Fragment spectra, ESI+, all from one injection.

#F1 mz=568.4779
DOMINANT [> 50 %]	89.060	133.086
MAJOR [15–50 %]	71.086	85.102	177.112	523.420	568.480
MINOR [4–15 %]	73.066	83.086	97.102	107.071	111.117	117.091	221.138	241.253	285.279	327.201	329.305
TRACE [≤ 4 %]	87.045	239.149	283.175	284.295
[M+NH4]+ of C30H62O8; a weak lead is CCCCCCCCCCCCCCCCOCCOCCOCCOCCOCCOCCOCCO or something close to it. A better scan would help confirm this. (p = 0.62). Eluted at 14.3 min.
Fragment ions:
71.086: C5H11+
73.066: C4H9O+
83.086: C6H11+
85.102: C6H13+
97.102: C7H13+
107.071: C4H11O3+
111.117: C8H15+
117.091: C6H13O2+
241.253: C16H33O+
285.279: C18H37O2+
327.201: C14H31O8+
523.420: C28H59O8+ (loss of C2H7N)
568.480: precursor
Candidates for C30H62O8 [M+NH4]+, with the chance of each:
CCCCCCCCCCCCCCCCOCCOCCOCCOCCOCCOCCOCCO: 62%
other: 38%

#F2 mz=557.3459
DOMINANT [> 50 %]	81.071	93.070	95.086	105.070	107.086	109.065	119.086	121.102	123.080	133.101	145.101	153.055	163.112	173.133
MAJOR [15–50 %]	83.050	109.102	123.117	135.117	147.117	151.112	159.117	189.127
Ion C33H49O7+, likely [M+H]+ of C33H48O7; structure open. (p = 0.80). Eluted at 14.3 min.
Fragment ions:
81.071: C6H9+
83.050: C5H7O+
93.070: C7H9+
95.086: C7H11+
105.070: C8H9+
107.086: C8H11+
109.065: C7H9O+
109.102: C8H13+
119.086: C9H11+
121.102: C9H13+
123.080: C8H11O+
123.117: C9H15+
133.101: C10H13+
135.117: C10H15+
145.101: C11H13+
147.117: C11H15+
151.112: C10H15O+
153.055: C8H9O3+
159.117: C12H15+
163.112: C11H15O+
173.133: C13H17+
189.127: C13H17O+
Candidates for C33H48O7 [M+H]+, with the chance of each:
Kazusamycin, CCC(C=CC1OC(=O)C=CC1C)=CC(C)CC=CC(C)=CC(CO)C(=O)C(C)C(O)C(C)CC(C)=CC(=O)O: 10%
other: 90%

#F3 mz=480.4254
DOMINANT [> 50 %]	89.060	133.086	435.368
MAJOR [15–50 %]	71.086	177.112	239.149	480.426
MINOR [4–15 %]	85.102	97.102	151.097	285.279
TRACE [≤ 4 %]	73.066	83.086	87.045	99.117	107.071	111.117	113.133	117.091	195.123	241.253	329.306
[M+NH4]+ of C26H54O6; a weak lead is 2-[2-[2-[2-(2-hexadecoxyethoxy)ethoxy]ethoxy]ethoxy]ethanol, CCCCCCCCCCCCCCCCOCCOCCOCCOCCOCCO or something close to it. (p = 0.56). Eluted at 14.3 min.
Fragment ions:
71.086: C5H11+
85.102: C6H13+
97.102: C7H13+
151.097: C6H15O4+
239.149: C10H23O6+
435.368: C24H51O6+ (loss of C2H7N)
480.426: precursor
Candidates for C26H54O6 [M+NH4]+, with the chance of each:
2-[2-[2-[2-(2-hexadecoxyethoxy)ethoxy]ethoxy]ethoxy]ethanol, CCCCCCCCCCCCCCCCOCCOCCOCCOCCOCCO: 56%
other: 44%

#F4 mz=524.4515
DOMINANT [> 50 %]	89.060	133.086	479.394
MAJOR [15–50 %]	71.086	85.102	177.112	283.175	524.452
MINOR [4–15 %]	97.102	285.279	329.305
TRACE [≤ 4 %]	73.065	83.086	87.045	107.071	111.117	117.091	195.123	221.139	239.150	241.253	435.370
Ion C28H62NO7+, likely [M+NH4]+ of C28H58O7; structure open. (p = 0.85). Eluted at 14.3 min.
Fragment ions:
71.086: C5H11+
85.102: C6H13+
97.102: C7H13+
283.175: C12H27O7+
285.279: C18H37O2+
479.394: C26H55O7+ (loss of C2H7N)
524.452: precursor
Candidates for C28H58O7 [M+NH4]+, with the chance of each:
CCCCCCCCCCCCCCCCOCCOCCOCCOCCOCCOCCO: 50%
other: 50%

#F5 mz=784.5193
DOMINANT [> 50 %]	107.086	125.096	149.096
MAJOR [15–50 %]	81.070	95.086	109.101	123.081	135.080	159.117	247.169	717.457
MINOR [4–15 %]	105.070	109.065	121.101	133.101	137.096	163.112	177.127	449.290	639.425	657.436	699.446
[M+NH4]+ of C42H70O12; a weak lead is COC1CC(CC2CCC(C)C(C(C)C(=O)O)O2)OC2(OC(C)(C3CCC(C)(C4OC(C5OC(O)(COC(C)=O)C(C)CC5C)CC4C)O3)CC2C)C1C or something close to it. (p = 0.52). Eluted at 14.3 min.
Fragment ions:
81.070: C6H9+
95.086: C7H11+
105.070: C8H9+
107.086: C8H11+
109.065: C7H9O+
109.101: C8H13+
121.101: C9H13+
123.081: C8H11O+
125.096: C8H13O+
133.101: C10H13+
135.080: C9H11O+
137.096: C9H13O+
149.096: C10H13O+
159.117: C12H15+
163.112: C11H15O+
177.127: C12H17O+
247.169: C16H23O2+
449.290: C26H41O6+
639.425: C39H59O7+ (loss of C3H15NO5)
657.436: C39H61O8+ (loss of C3H13NO4)
699.446: C41H63O9+ (loss of CH11NO3)
717.457: C41H65O10+ (loss of CH9NO2)
Candidates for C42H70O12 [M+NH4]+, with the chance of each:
COC1CC(CC2CCC(C)C(C(C)C(=O)O)O2)OC2(OC(C)(C3CCC(C)(C4OC(C5OC(O)(COC(C)=O)C(C)CC5C)CC4C)O3)CC2C)C1C: 39%
other: 61%

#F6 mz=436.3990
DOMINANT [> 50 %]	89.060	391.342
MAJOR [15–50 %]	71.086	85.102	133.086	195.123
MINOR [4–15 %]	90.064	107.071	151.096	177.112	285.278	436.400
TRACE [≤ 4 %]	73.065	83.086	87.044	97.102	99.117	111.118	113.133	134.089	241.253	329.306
[M+NH4]+ of C24H50O5; a weak lead is 2-[2-[2-(2-hexadecoxyethoxy)ethoxy]ethoxy]ethanol, CCCCCCCCCCCCCCCCOCCOCCOCCOCCO or something close to it. (p = 0.60). Eluted at 14.3 min.
Fragment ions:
71.086: C5H11+
85.102: C6H13+
107.071: C4H11O3+
151.096: C6H15O4+
195.123: C8H19O5+
391.342: C22H47O5+ (loss of C2H7N)
436.400: precursor
Candidates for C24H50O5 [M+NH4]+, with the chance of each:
2-[2-[2-(2-hexadecoxyethoxy)ethoxy]ethoxy]ethanol, CCCCCCCCCCCCCCCCOCCOCCOCCOCCO: 60%
other: 40%

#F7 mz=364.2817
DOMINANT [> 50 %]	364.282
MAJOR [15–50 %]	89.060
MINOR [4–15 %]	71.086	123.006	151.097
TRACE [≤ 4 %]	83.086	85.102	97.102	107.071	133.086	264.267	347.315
[M+Na]+ of C20H39NO3; a weak lead is 4-(hexadecylamino)-4-oxobutanoic acid, CCCCCCCCCCCCCCCCNC(=O)CCC(=O)O or something close to it. This ion alone may not settle the call. (p = 0.53). Eluted at 14.3 min.
Fragment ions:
71.086: C5H11+
85.102: C6H13+
107.071: C4H11O3+
123.006: C4H4NaO3+
364.282: precursor

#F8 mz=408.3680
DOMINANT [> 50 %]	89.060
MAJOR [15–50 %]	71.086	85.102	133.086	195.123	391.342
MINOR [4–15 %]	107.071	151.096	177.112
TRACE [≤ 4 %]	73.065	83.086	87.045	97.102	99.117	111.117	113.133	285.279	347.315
[M+NH4]+ of C22H46O5; a weak lead is 2-[2-[2-(2-tetradecoxyethoxy)ethoxy]ethoxy]ethanol, CCCCCCCCCCCCCCOCCOCCOCCOCCO or something close to it. Likely class: Organooxygen compounds. (p = 0.68). Eluted at 14.3 min.
Fragment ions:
71.086: C5H11+
85.102: C6H13+
107.071: C4H11O3+
151.096: C6H15O4+
195.123: C8H19O5+
391.342: C22H47O5+ (loss of NH3)
Candidates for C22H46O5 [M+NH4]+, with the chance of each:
2-[2-[2-(2-tetradecoxyethoxy)ethoxy]ethoxy]ethanol, CCCCCCCCCCCCCCOCCOCCOCCOCCO: 68%
other: 32%

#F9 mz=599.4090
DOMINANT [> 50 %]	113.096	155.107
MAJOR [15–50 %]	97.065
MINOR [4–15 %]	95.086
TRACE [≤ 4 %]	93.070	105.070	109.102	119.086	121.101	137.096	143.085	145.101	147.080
Best ion formula, uncertain: C40H55O4+. (p = 0.67). Eluted at 14.4 min.
Fragment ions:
95.086: C7H11+
97.065: C6H9O+
113.096: C7H13O+
155.107: C9H15O2+

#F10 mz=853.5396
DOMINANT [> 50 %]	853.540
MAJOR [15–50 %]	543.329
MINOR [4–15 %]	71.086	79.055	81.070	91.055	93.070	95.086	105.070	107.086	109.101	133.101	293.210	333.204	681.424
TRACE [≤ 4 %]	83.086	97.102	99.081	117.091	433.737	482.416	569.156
By mass alone: 133.101 C10H13+, 117.091 C6H13O2+, 109.101 C8H13+, 107.086 C8H11+, 105.070 C8H9+, 99.081 C6H11O+, 97.102 C7H13+, 95.086 C7H11+, 93.070 C7H9+, 91.055 C7H7+, 83.086 C6H11+, 81.070 C6H9+, 79.055 C6H7+, 71.086 C5H11+. Often a marker: 91.055 (benzyl or tropylium); isomers are possible. Eluted at 14.4 min.

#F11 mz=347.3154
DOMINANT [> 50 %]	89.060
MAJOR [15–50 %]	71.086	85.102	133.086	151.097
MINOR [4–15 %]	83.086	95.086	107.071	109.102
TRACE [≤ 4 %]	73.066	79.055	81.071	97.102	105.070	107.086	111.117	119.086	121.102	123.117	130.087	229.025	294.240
[M+H]+ of C20H42O4; probably 2-[2-(2-tetradecoxyethoxy)ethoxy]ethanol, CCCCCCCCCCCCCCOCCOCCOCCO or a near isomer. Likely class: Organooxygen compounds. (p = 0.71). Eluted at 14.4 min.
Fragment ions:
71.086: C5H11+
83.086: C6H11+
85.102: C6H13+
95.086: C7H11+
107.071: C4H11O3+
109.102: C8H13+
151.097: C6H15O4+ (loss of C14H28)
Candidates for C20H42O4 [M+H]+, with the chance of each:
2-[2-(2-tetradecoxyethoxy)ethoxy]ethanol, CCCCCCCCCCCCCCOCCOCCOCCO: 71%
other: 29%

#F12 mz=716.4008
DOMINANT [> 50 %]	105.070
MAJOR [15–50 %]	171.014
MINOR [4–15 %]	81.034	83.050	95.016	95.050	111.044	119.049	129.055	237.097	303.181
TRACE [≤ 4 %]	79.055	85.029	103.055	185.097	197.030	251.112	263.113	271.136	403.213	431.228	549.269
Formula candidates: C39H58NO11+ 0.65. Under C39H58NO11+: peaks explained: 303.181 C15H27O6+, 237.097 C9H17O7+, 171.014 C3H7O8+, 129.055 C6H9O3+, 119.049 C8H7O+, 111.044 C6H7O2+, 105.070 C8H9+, 95.050 C6H7O+, 83.050 C5H7O+, 81.034 C5H5O+. Eluted at 14.4 min.

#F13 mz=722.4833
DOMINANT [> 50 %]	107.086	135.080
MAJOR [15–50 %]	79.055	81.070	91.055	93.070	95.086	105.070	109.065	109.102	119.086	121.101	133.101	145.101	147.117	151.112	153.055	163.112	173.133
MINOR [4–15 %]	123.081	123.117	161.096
Best ion formula, uncertain: C40H68NO10+. This ion alone may not settle the call. (p = 0.66). Eluted at 14.5 min.
Fragment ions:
79.055: C6H7+
81.070: C6H9+
91.055: C7H7+
93.070: C7H9+
95.086: C7H11+
105.070: C8H9+
107.086: C8H11+
109.065: C7H9O+
109.102: C8H13+
119.086: C9H11+
121.101: C9H13+
123.081: C8H11O+
123.117: C9H15+
133.101: C10H13+
135.080: C9H11O+
145.101: C11H13+
147.117: C11H15+
151.112: C10H15O+
153.055: C8H9O3+
161.096: C11H13O+
163.112: C11H15O+
173.133: C13H17+

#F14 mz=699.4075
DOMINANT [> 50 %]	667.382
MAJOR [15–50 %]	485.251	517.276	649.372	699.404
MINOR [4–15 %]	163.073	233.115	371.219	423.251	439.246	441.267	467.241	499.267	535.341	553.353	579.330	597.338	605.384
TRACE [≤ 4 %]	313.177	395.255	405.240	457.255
Ion C38H60NaO10+, likely [M+Na]+ of C38H60O10; structure open. (p = 0.80). Eluted at 14.5 min.
Fragment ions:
163.073: C8H12NaO2+
233.115: C12H18NaO3+
423.251: C25H36NaO4+
439.246: C25H36NaO5+
467.241: C26H36NaO6+
485.251: C26H38NaO7+
499.267: C27H40NaO7+
535.341: C32H48NaO5+ (loss of C6H12O5)
579.330: C33H48NaO7+ (loss of C5H12O3)
667.382: C37H56NaO9+ (loss of CH4O)
699.404: precursor

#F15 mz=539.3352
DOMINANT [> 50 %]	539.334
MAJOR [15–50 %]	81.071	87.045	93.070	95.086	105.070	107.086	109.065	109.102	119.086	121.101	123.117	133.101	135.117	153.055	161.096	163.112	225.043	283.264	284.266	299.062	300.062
Ion C31H48NaO6+, likely [M+Na]+ of C31H48O6; structure open. (p = 0.76). Eluted at 14.5 min.
Fragment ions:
81.071: C6H9+
87.045: C4H7O2+
93.070: C7H9+
95.086: C7H11+
105.070: C8H9+
107.086: C8H11+
109.065: C7H9O+
109.102: C8H13+
119.086: C9H11+
121.101: C9H13+
123.117: C9H15+
133.101: C10H13+
135.117: C10H15+
153.055: C8H9O3+
161.096: C11H13O+
163.112: C11H15O+
283.264: C18H35O2+
300.062: C14H13NaO6+•
539.334: precursor

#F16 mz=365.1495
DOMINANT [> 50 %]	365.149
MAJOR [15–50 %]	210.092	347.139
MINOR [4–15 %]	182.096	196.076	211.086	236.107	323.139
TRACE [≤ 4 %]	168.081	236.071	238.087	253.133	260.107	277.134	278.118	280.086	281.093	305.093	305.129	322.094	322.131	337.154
Ion C21H21N2O4+, likely [M+H]+ of C21H20N2O4; structure open. (p = 0.88). Eluted at 14.5 min.
Fragment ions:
168.081: C12H10N+ (loss of C9H11NO4)
182.096: C13H12N+ (loss of C8H9NO4)
196.076: C13H10NO+ (loss of C8H11NO3)
210.092: C14H12NO+ (loss of C7H9NO3)
211.086: C13H11N2O+ (loss of C8H10O3)
236.071: C15H10NO2+ (loss of C6H11NO2)
236.107: C16H14NO+ (loss of C5H7NO3)
238.087: C15H12NO2+ (loss of C6H9NO2)
277.134: C18H17N2O+ (loss of C3H4O3)
278.118: C18H16NO2+ (loss of C3H5NO2)
281.093: C16H13N2O3+ (loss of C5H8O)
305.093: C18H13N2O3+ (loss of C3H8O)
305.129: C19H17N2O2+ (loss of C2H4O2)
337.154: C20H21N2O3+ (loss of CO)
347.139: C21H19N2O3+ (loss of H2O)
365.149: precursor

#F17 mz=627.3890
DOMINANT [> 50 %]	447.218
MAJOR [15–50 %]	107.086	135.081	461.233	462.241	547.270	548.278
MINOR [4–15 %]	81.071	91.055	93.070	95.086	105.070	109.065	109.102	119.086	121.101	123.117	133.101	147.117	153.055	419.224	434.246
By mass alone: 153.055 C8H9O3+, 135.081 C9H11O+, 133.101 C10H13+, 121.101 C9H13+, 119.086 C9H11+, 109.102 C8H13+, 109.065 C7H9O+, 107.086 C8H11+, 105.070 C8H9+, 95.086 C7H11+, 93.070 C7H9+, 91.055 C7H7+, 81.071 C6H9+. Eluted at 14.6 min.

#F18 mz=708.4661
DOMINANT [> 50 %]	107.086	135.081
MAJOR [15–50 %]	79.055	81.071	91.055	93.070	95.086	105.070	109.065	109.102	119.086	121.101	123.081	133.101	135.117	147.117	149.096	153.055	159.117	495.267	551.327	663.453
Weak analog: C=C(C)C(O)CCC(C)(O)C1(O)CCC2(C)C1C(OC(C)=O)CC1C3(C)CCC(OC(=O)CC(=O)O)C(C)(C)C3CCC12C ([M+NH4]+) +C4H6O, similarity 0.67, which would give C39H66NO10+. By mass alone: 159.117 C12H15+, 153.055 C8H9O3+, 149.096 C10H13O+, 147.117 C11H15+, 135.117 C10H15+, 135.081 C9H11O+, 133.101 C10H13+, 123.081 C8H11O+, 121.101 C9H13+, 119.086 C9H11+, 109.102 C8H13+, 109.065 C7H9O+, 107.086 C8H11+, 105.070 C8H9+, 95.086 C7H11+, 93.070 C7H9+, 91.055 C7H7+, 81.071 C6H9+, 79.055 C6H7+. Often a marker: 91.055 (benzyl or tropylium); isomers are possible. Eluted at 14.6 min.

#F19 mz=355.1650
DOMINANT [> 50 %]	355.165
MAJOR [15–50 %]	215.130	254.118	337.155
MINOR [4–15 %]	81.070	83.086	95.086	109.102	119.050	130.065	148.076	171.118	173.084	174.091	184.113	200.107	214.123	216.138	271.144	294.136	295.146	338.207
Tentatively Asperorydine H, CNc1cccc2c1C(=O)C1C3C(O)=C(C(C)=O)C(=O)N3C(C)(C)C1C2 (C20H22N2O4, [M+H]+). (p = 0.62). Eluted at 14.6 min.
Fragment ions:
81.070: C6H9+
83.086: C6H11+
95.086: C7H11+
109.102: C8H13+
119.050: C8H7O+
130.065: C9H8N+
148.076: C9H10NO+
171.118: C13H15+ (loss of C7H8N2O4)
173.084: C11H11NO+•
174.091: C11H12NO+ (loss of C9H11NO3)
184.113: C13H14N+ (loss of C7H9NO4)
200.107: C13H14NO+ (loss of C7H9NO3)
214.123: C14H16NO+ (loss of C6H7NO3)
215.130: C14H17NO+•
216.138: C14H18NO+ (loss of C6H5NO3)
254.118: C16H16NO2+ (loss of C4H7NO2)
271.144: C16H19N2O2+ (loss of C4H4O2)
294.136: C18H18N2O2+•
337.155: C20H21N2O3+ (loss of H2O)
355.165: precursor
Candidates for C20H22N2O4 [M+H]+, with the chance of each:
Asperorydine H, CNc1cccc2c1C(=O)C1C3C(O)=C(C(C)=O)C(=O)N3C(C)(C)C1C2: 62%
other: 38%

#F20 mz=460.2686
DOMINANT [> 50 %]	119.086
MAJOR [15–50 %]	107.086	135.081	387.132
MINOR [4–15 %]	95.086	109.102	419.158
TRACE [≤ 4 %]	81.071	85.029	91.055	93.070	105.070	117.070	121.101	123.080	129.055	133.065	133.101	135.117	281.138	380.023	415.210
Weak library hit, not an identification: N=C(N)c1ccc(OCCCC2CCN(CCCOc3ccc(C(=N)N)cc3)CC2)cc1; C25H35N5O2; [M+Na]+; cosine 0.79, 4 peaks. Formula candidates: C26H38NO6+ 0.39. By mass alone: 135.081 C9H11O+, 119.086 C9H11+, 109.102 C8H13+, 107.086 C8H11+, 95.086 C7H11+. Eluted at 14.6 min.

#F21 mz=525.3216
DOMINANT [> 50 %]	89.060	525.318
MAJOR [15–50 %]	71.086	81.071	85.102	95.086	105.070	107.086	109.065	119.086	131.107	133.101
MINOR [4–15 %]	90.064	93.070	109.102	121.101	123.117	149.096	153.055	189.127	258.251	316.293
Formula candidates: C32H45O6+ 0.70. Under C32H45O6+: fragment formulas: 189.127 C13H17O+, 153.055 C8H9O3+, 149.096 C10H13O+, 133.101 C10H13+, 131.107 C7H15O2+, 123.117 C9H15+, 121.101 C9H13+, 119.086 C9H11+, 109.102 C8H13+, 109.065 C7H9O+, 107.086 C8H11+, 105.070 C8H9+, 95.086 C7H11+, 93.070 C7H9+, 85.102 C6H13+, 81.071 C6H9+, 71.086 C5H11+. Eluted at 14.6 min.

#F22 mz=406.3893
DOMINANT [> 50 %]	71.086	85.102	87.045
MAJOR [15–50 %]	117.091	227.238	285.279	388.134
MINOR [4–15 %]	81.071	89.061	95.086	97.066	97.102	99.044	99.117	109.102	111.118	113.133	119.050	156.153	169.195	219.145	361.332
Neutral losses: C2H7N to 361.332. By mass alone: 169.195 C12H25+, 117.091 C6H13O2+, 113.133 C8H17+, 111.118 C8H15+, 109.102 C8H13+, 99.117 C7H15+, 99.044 C5H7O2+, 97.102 C7H13+, 97.066 C6H9O+, 95.086 C7H11+, 87.045 C4H7O2+, 85.102 C6H13+, 81.071 C6H9+, 71.086 C5H11+. Eluted at 14.6 min.

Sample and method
Study organism: Streptomyces
Acquired on: Q Exactive
Study design: Streptomyces species, including clavulanic acid producers, were grown on solid media and extracted with methanol (M) or PBS. Extracts were compared by untargeted LC-MS/MS to link metabolites to biosynthetic gene clusters. Runs include overexpression and knockout strains versus wild type, several media, environmental samples, media controls and blanks.
Extract: methanol
Data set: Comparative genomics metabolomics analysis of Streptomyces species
